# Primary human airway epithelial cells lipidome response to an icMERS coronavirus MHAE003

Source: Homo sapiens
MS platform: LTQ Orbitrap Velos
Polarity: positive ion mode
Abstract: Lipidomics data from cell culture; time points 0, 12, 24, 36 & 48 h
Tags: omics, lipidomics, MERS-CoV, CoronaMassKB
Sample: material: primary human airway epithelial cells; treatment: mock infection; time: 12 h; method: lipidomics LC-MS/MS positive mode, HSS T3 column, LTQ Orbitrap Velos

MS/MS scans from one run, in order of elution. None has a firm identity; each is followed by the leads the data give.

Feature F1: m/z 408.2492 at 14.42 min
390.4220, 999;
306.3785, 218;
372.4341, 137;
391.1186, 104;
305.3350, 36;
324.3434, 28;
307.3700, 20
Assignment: Best ion formula, uncertain: C21H34N3O5+. A better scan would help confirm this. Some main peaks are unassigned, so the spectrum may be mixed.

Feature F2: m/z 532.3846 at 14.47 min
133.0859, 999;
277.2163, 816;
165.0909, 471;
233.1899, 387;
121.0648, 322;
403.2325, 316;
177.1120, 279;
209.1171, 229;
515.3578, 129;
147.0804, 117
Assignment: Likely CC(C)(C)CC(C)(C)c1ccc(OCCOCCOCCOCCOCCOCCOCCO)cc1 (C28H50O8, [M+NH4]+). Likely class: Benzene and substituted derivatives.
Structure candidates for C28H50O8 [M+NH4]+, most likely first: CC(C)(C)CC(C)(C)c1ccc(OCCOCCOCCOCCOCCOCCOCCO)cc1 0.74 | none of these 0.26
Peak formulas, by exact mass: 515.3578 C28H51O8+ loss of NH3 | 403.2325 C20H35O8+ from *c1ccc(OCCOCCOCCOCCOCCOCCOCCO)cc1 | 277.2163 C18H29O2+ from *CCOCCOc1ccc(C(C)(C)CC(C)(C)C)cc1 | 233.1899 C16H25O+ from *CCOc1ccc(C(C)(C)CC(C)(C)C)cc1 | 209.1171 C12H17O3+ | 165.0909 C10H13O2+ | 147.0804 C10H11O+ | 121.0648 C8H9O+

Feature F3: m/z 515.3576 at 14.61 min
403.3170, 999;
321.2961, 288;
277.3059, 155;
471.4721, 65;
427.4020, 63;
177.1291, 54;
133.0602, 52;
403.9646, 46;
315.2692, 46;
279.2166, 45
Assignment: Composition C28H51O8+; not identified further. A better scan would help confirm this.

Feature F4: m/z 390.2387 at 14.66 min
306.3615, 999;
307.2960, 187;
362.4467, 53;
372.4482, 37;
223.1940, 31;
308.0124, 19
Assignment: Best ion formula, uncertain: C21H32N3O4+. Another ion of the same compound would help confirm this. Some main peaks are unassigned, so the spectrum may be mixed.

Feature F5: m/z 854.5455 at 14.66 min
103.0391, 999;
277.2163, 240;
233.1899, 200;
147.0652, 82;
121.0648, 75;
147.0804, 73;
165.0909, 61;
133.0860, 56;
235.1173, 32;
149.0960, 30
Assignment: [M+NH4]+ of C42H76O16; a weak lead is CCCCCCCCc1ccc(OCCOCCOCCOCCOCCOCCOCCOCCOCCOCCOCCOCCOCCOCC(=O)O)cc1 or something close to it.
Structure candidates for C42H76O16 [M+NH4]+, most likely first: CCCCCCCCc1ccc(OCCOCCOCCOCCOCCOCCOCCOCCOCCOCCOCCOCCOCCOCC(=O)O)cc1 0.30 | CC(C)(C)CC(C)(C)c1ccc(OCCOCCOCCOCCOCCOCCOCCOCCOCCOCCOCCOCCOCCOCC(=O)O)cc1 (in silico) 0.12 | none of these 0.58
Peak formulas, by exact mass: 277.2163 C18H29O2+ | 233.1899 C16H25O+ | 165.0909 C10H13O2+ | 147.0804 C10H11O+ | 147.0652 C6H11O4+ | 133.0860 C6H13O3+ | 121.0648 C8H9O+ | 103.0391 C4H7O3+

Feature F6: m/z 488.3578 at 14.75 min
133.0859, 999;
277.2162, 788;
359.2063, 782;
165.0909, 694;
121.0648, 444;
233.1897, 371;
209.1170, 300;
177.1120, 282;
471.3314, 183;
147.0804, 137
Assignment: Likely CC(C)(C)CC(C)(C)c1ccc(OCCOCCOCCOCCOCCOCCO)cc1 (C26H46O7, [M+NH4]+). Likely class: Benzene and substituted derivatives.
Structure candidates for C26H46O7 [M+NH4]+, most likely first: CC(C)(C)CC(C)(C)c1ccc(OCCOCCOCCOCCOCCOCCO)cc1 0.73 | none of these 0.27
Peak formulas, by exact mass: 471.3314 C26H47O7+ loss of NH3 | 359.2063 C18H31O7+ from *c1ccc(OCCOCCOCCOCCOCCOCCO)cc1 | 233.1897 C16H25O+ from *CCOc1ccc(C(C)(C)CC(C)(C)C)cc1 | 209.1170 C12H17O3+ | 165.0909 C10H13O2+ | 147.0804 C10H11O+ | 121.0648 C8H9O+

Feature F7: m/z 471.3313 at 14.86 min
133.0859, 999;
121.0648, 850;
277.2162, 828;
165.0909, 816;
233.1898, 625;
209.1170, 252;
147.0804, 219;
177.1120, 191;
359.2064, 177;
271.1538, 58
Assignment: [M+H]+ of C26H46O7; best candidate, uncertain: CC(C)(C)CC(C)(C)c1ccc(OCCOCCOCCOCCOCCOCCO)cc1. Likely class: Benzene and substituted derivatives.
Structure candidates for C26H46O7 [M+H]+, most likely first: CC(C)(C)CC(C)(C)c1ccc(OCCOCCOCCOCCOCCOCCO)cc1 0.67 | none of these 0.33
Peak formulas, by exact mass: 359.2064 C18H31O7+ loss of C8H16 | 277.2162 C18H29O2+ loss of C8H18O5 | 271.1538 C14H23O5+ | 233.1898 C16H25O+ | 209.1170 C12H17O3+ | 165.0909 C10H13O2+ | 147.0804 C10H11O+ | 121.0648 C8H9O+

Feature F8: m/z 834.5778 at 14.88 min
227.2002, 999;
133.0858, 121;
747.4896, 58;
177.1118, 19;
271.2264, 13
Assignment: [M+NH4]+ of C40H80O16; a weak lead is CCCCCCCCCCCC(=O)OCCOCCOCCOCCOCCOCCOCCOCCOCCOCCOCCOCCOCCOCCO or something close to it.
Structure candidates for C40H80O16 [M+NH4]+, most likely first: CCCCCCCCCCCC(=O)OCCOCCOCCOCCOCCOCCOCCOCCOCCOCCOCCOCCOCCOCCO 0.51 | none of these 0.49
Peak formulas, by exact mass: 227.2002 C14H27O2+ | 133.0858 C6H13O3+

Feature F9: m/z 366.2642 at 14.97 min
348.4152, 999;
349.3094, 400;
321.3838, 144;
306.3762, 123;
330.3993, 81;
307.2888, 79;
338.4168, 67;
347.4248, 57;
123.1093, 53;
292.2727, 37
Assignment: Best ion formula, uncertain: C21H36NO4+. A better scan would help confirm this. Some main peaks are unassigned, so the spectrum may be mixed.

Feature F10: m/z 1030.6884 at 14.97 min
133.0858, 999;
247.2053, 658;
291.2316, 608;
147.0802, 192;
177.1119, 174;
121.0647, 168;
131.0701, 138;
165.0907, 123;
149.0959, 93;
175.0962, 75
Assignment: [M+NH4]+ of C51H96O19; best candidate, uncertain: CCCCCCCCCc1ccc(OCCOCCOCCOCCOCCOCCOCCOCCOCCOCCOCCOCCOCCOCCOCCOCCOCCOCCO)cc1.
Structure candidates for C51H96O19 [M+NH4]+, most likely first: CCCCCCCCCc1ccc(OCCOCCOCCOCCOCCOCCOCCOCCOCCOCCOCCOCCOCCOCCOCCOCCOCCOCCO)cc1 0.68 | none of these 0.32
Peak formulas, by exact mass: 291.2316 C19H31O2+ | 247.2053 C17H27O+ | 177.1119 C8H17O4+ | 175.0962 C8H15O4+ | 165.0907 C10H13O2+ | 149.0959 C10H13O+ | 147.0802 C10H11O+ | 133.0858 C6H13O3+ | 131.0701 C6H11O3+ | 121.0647 C8H9O+

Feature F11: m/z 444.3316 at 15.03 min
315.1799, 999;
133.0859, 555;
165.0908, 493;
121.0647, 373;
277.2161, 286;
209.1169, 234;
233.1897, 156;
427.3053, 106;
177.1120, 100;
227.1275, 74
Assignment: Likely CC(C)(C)CC(C)(C)c1ccc(OCCOCCOCCOCCOCCO)cc1 (C24H42O6, [M+NH4]+). Likely class: Benzene and substituted derivatives.
Structure candidates for C24H42O6 [M+NH4]+, most likely first: CC(C)(C)CC(C)(C)c1ccc(OCCOCCOCCOCCOCCO)cc1 0.71 | CCCCCC(C)(C)c1ccc(OCCOCCOCCOCCOCCO)cc1 0.04 | none of these 0.25
Peak formulas, by exact mass: 427.3053 C24H43O6+ loss of NH3 | 315.1799 C16H27O6+ from *c1ccc(OCCOCCOCCOCCOCCO)cc1 | 233.1897 C16H25O+ from *CCOc1ccc(C(C)(C)CC(C)(C)C)cc1 | 227.1275 C12H19O4+ | 209.1169 C12H17O3+ | 165.0908 C10H13O2+ | 121.0647 C8H9O+

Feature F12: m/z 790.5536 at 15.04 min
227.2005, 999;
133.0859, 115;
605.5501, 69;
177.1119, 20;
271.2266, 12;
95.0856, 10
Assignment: [M+NH4]+ of C38H76O15; a weak lead is CCCCCCCCCCCC(=O)OCCOCCOCCOCCOCCOCCOCCOCCOCCOCCOCCOCCOCCO or something close to it. A better scan would help confirm this.
Structure candidates for C38H76O15 [M+NH4]+, most likely first: CCCCCCCCCCCC(=O)OCCOCCOCCOCCOCCOCCOCCOCCOCCOCCOCCOCCOCCO 0.57 | none of these 0.43
Peak formulas, by exact mass: 227.2005 C14H27O2+ | 133.0859 C6H13O3+

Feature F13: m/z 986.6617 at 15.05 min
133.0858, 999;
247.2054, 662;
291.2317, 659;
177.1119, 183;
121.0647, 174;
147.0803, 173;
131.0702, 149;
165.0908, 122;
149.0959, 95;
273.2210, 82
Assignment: [M+NH4]+ of C49H92O18; best candidate, uncertain: CCCCCCCCCc1ccc(OCCOCCOCCOCCOCCOCCOCCOCCOCCOCCOCCOCCOCCOCCOCCOCCOCCO)cc1.
Structure candidates for C49H92O18 [M+NH4]+, most likely first: CCCCCCCCCc1ccc(OCCOCCOCCOCCOCCOCCOCCOCCOCCOCCOCCOCCOCCOCCOCCOCCOCCO)cc1 0.60 | none of these 0.40
Peak formulas, by exact mass: 291.2317 C19H31O2+ | 273.2210 C19H29O+ | 247.2054 C17H27O+ | 177.1119 C8H17O4+ | 165.0908 C10H13O2+ | 149.0959 C10H13O+ | 147.0803 C10H11O+ | 133.0858 C6H13O3+ | 131.0702 C6H11O3+ | 121.0647 C8H9O+

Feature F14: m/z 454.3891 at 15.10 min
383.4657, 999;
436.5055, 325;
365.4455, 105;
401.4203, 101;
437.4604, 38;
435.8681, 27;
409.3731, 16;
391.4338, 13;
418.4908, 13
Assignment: Best ion formula, uncertain: C27H52NO4+. A better scan would help confirm this. Some main peaks are unassigned, so the spectrum may be mixed.

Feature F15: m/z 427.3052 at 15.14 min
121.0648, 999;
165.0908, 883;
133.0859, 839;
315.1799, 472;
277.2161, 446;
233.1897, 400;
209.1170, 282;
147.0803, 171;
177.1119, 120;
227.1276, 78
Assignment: [M+H]+ of C24H42O6; best candidate, uncertain: CC(C)(C)CC(C)(C)c1ccc(OCCOCCOCCOCCOCCO)cc1. Likely class: Benzene and substituted derivatives.
Structure candidates for C24H42O6 [M+H]+, most likely first: CC(C)(C)CC(C)(C)c1ccc(OCCOCCOCCOCCOCCO)cc1 0.69 | CCCCCC(C)(C)c1ccc(OCCOCCOCCOCCOCCO)cc1 0.04 | none of these 0.27
Peak formulas, by exact mass: 315.1799 C16H27O6+ loss of C8H16 | 277.2161 C18H29O2+ loss of C6H14O4 | 233.1897 C16H25O+ loss of C8H18O5 | 227.1276 C12H19O4+ | 209.1170 C12H17O3+ | 165.0908 C10H13O2+ | 147.0803 C10H11O+ | 121.0648 C8H9O+

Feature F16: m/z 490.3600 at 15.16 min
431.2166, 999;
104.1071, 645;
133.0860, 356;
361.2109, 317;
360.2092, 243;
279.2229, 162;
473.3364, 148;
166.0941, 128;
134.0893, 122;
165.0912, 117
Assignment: Neutral losses: NH3 to 473.3364. Low-mass fragments fit 104.1071 C5H14NO+. Often a marker: 104.1071 (choline); isomers are possible. No confident formula. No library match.

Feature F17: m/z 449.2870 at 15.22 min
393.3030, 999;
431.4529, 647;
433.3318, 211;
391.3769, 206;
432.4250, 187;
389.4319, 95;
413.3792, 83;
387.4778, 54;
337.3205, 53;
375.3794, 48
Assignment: Composition C24H42NaO6+; not identified further. Another ion of the same compound would help confirm this.

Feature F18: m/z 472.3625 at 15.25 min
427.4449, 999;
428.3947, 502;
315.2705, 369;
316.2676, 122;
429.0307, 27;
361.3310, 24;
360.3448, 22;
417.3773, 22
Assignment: Best ion formula, uncertain: C26H50NO6+. A better scan would help confirm this. Some main peaks are unassigned, so the spectrum may be mixed.

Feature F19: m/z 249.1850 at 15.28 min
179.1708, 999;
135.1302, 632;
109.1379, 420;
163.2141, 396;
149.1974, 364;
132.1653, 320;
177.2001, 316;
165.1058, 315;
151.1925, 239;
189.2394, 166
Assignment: Composition C16H25O2+; not identified further. A better scan would help confirm this. Some main peaks are unassigned, so the spectrum may be mixed.

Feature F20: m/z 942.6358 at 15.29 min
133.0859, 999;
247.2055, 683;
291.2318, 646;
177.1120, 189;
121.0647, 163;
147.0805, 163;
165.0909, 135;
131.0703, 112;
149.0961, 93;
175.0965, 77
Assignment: [M+NH4]+ of C47H88O17; a weak lead is CCCCCCCCCc1ccc(OCCOCCOCCOCCOCCOCCOCCOCCOCCOCCOCCOCCOCCOCCOCCOCCO)cc1 or something close to it.
Structure candidates for C47H88O17 [M+NH4]+, most likely first: CCCCCCCCCc1ccc(OCCOCCOCCOCCOCCOCCOCCOCCOCCOCCOCCOCCOCCOCCOCCOCCO)cc1 0.19 | CCCCCC(C)(CC)c1ccc(OCCOCCOCCOCCOCCOCCOCCOCCOCCOCCOCCOCCOCCOCCOCCOCCO)cc1 0.05 | CCCCCCC(C)(C)c1ccc(OCCOCCOCCOCCOCCOCCOCCOCCOCCOCCOCCOCCOCCOCCOCCOCCO)cc1 0.04 | CCCC(C)(CC(C)C)c1ccc(OCCOCCOCCOCCOCCOCCOCCOCCOCCOCCOCCOCCOCCOCCOCCOCCO)cc1 0.03 | none of these 0.69
Peak formulas, by exact mass: 291.2318 C19H31O2+ | 247.2055 C17H27O+ | 177.1120 C8H17O4+ | 175.0965 C8H15O4+ | 165.0909 C10H13O2+ | 149.0961 C10H13O+ | 147.0805 C10H11O+ | 133.0859 C6H13O3+ | 131.0703 C6H11O3+ | 121.0647 C8H9O+

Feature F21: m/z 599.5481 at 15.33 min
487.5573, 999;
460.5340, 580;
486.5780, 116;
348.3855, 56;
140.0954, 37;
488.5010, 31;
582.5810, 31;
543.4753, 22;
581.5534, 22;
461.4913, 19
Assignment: Composition C35H67N8+; not identified further. A better scan would help confirm this. Some main peaks are unassigned, so the spectrum may be mixed.

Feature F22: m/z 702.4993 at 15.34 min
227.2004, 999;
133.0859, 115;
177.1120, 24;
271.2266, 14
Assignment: Likely CCCCCCCCCCCC(=O)OCCOCCOCCOCCOCCOCCOCCOCCOCCOCCOCCO or a close isomer (C34H68O13, [M+NH4]+). Likely class: Fatty Acyls.
Structure candidates for C34H68O13 [M+NH4]+, most likely first: CCCCCCCCCCCC(=O)OCCOCCOCCOCCOCCOCCOCCOCCOCCOCCOCCO 0.75 | none of these 0.25
Peak formulas, by exact mass: 227.2004 C14H27O2+ | 133.0859 C6H13O3+

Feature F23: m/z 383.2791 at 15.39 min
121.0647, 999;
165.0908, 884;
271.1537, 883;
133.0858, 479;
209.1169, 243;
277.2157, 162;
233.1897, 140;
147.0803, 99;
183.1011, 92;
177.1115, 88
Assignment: Likely Triton X-45(n=4), CC(C)(C)CC(C)(C)c1ccc(OCCOCCOCCOCCO)cc1 (C22H38O5, [M+H]+). Likely class: Benzene and substituted derivatives.
Structure candidates for C22H38O5 [M+H]+, most likely first: Triton X-45(n=4), CC(C)(C)CC(C)(C)c1ccc(OCCOCCOCCOCCO)cc1 0.75 | none of these 0.25
Peak formulas, by exact mass: 277.2157 C18H29O2+ from *CCOCCOc1ccc(C(C)(C)CC(C)(C)C)cc1 | 271.1537 C14H23O5+ from *c1ccc(OCCOCCOCCOCCO)cc1 | 233.1897 C16H25O+ from *CCOc1ccc(C(C)(C)CC(C)(C)C)cc1 | 209.1169 C12H17O3+ loss of C10H22O2 | 183.1011 C10H15O3+ | 165.0908 C10H13O2+ | 147.0803 C10H11O+ | 121.0647 C8H9O+

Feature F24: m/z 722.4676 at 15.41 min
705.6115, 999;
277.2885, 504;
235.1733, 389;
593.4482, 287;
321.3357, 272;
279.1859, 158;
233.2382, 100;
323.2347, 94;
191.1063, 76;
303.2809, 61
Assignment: Composition C36H68NO13+; not identified further. A better scan would help confirm this. Some main peaks are unassigned, so the spectrum may be mixed.

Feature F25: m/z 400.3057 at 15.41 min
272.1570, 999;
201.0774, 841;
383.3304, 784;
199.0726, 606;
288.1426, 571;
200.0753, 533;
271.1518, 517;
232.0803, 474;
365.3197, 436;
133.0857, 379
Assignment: Best ion formula, uncertain: C22H42NO5+. Some main peaks are unassigned, so the spectrum may be mixed.

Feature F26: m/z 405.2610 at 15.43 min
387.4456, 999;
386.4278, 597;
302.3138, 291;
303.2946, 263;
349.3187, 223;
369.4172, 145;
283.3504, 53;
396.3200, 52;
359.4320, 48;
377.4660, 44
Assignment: Composition C22H38NaO5+; not identified further. Another ion of the same compound would help confirm this.

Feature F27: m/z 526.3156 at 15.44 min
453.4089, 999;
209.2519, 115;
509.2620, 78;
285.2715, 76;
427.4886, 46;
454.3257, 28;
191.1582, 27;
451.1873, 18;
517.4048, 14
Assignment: Composition C31H44NO6+; not identified further. A better scan would help confirm this. Some main peaks are unassigned, so the spectrum may be mixed.

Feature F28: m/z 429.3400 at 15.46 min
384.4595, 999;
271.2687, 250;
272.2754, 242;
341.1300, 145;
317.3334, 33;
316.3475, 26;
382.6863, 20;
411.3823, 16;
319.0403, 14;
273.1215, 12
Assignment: Best ion formula, uncertain: C24H46NO5+. What was isolated is the M+1 isotope of that ion.

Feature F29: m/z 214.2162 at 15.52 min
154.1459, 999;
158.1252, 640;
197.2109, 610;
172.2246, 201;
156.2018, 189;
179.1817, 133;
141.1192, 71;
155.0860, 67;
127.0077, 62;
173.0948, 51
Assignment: Best ion formula, uncertain: C13H28NO+. A better scan would help confirm this. Some main peaks are unassigned, so the spectrum may be mixed.

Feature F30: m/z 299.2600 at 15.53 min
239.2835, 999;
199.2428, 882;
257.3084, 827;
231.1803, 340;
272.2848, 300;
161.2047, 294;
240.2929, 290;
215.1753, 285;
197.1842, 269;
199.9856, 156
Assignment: Best ion formula, uncertain: C18H35O3+. A better scan would help confirm this. Some main peaks are unassigned, so the spectrum may be mixed.
